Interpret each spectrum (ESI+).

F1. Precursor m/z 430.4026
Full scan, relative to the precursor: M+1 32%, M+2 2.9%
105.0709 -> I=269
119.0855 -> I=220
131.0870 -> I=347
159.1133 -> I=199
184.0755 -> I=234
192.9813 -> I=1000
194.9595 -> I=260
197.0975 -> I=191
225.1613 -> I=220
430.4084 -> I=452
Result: Fragments with one fitting formula: 159.1133 C7H15N2O2+, 119.0855 C9H11+. Observed at 12.2 min. CE 15.

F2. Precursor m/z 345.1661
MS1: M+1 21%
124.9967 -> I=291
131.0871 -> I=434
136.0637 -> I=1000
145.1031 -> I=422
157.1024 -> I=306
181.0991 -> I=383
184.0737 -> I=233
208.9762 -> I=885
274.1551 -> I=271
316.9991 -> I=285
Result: No confident match or formula. Observed at 12.2 min. CE 15.

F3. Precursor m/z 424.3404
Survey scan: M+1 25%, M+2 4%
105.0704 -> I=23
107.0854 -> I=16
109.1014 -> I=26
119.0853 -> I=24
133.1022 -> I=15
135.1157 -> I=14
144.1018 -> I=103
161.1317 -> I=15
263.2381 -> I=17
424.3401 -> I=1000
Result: Ranked ion formulas (unconfirmed): C25H46NO4+, score 0.75. The first would be C25H45NO4 as [M+H]+. Under C25H46NO4+: fragments: 263.2381 C18H31O+, 161.1317 C12H17+, 144.1018 C7H14NO2+, 133.1022 C10H13+, 119.0853 C9H11+, 109.1014 C8H13+, 107.0854 C8H11+, 105.0704 C8H9+. Observed at 12.3 min. CE 15.

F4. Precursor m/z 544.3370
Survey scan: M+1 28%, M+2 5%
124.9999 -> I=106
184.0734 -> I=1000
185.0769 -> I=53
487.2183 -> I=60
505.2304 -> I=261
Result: Likely formula C28H50NO7P ([M+H]+, ion C28H51NO7P+). Class: Glycerophospholipids. Observed at 12.5 min. CE 15.
Assigned peaks: 124.9999: C2H6O4P+; 184.0734: C5H15NO4P+

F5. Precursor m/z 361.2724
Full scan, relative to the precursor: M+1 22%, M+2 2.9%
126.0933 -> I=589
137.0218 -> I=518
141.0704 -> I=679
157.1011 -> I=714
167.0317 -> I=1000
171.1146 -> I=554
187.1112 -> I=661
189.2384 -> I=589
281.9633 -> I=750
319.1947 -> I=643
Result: Tentative composition C23H37O3+. Much of the strong signal is not assigned to this ion. Observed at 12.6 min. CE 15.

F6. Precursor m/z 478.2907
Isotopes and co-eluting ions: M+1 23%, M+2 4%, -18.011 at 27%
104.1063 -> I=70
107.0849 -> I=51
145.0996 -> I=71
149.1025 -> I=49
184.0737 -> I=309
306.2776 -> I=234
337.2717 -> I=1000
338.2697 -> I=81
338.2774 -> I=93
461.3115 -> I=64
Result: Tentative composition C23H45NO7P+. This scan alone may not settle the call. Observed at 12.6 min. CE 15.

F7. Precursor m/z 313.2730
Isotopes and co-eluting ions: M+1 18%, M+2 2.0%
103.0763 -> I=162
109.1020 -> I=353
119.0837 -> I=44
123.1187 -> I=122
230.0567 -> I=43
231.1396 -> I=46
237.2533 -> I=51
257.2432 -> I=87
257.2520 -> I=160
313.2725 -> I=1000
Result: Tentative composition C19H37O3+. Observed at 12.7 min. CE 15.

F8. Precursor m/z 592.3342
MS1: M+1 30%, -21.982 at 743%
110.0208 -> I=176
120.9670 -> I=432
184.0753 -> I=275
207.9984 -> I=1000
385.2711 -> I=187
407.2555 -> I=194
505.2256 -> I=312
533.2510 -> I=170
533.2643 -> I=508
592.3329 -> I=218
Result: A weak lead: LPC 22:5, C30H52NO7P, [M+Na]+. Another ion of the same compound would help confirm this. Observed at 12.8 min. CE 15.
Assigned peaks: 110.0208: C3H5NNaO2+; 184.0753: C12H10NO+; 207.9984: C3H8NNaO6P+; 533.2643: C27H43NaO7P+ (loss of C3H9N); 592.3329: C30H52NNaO7P+ precursor

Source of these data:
MS platform: Waters SYNAPT G2-S
